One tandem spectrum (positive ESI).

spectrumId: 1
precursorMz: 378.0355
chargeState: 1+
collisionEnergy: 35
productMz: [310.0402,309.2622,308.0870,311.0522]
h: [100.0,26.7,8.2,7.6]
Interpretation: Reads as inorganic or metal-containing ion. A better scan would help confirm this. It comes off at 2940 s.

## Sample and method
Listed for the study as a whole: Jatropha curcas, blank sample
Mass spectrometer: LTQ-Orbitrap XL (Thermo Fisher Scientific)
Sample: organism: Jatropha curcas; dev stage: stage 3; isolate: KDRI2022_SE15_JC0003
Study: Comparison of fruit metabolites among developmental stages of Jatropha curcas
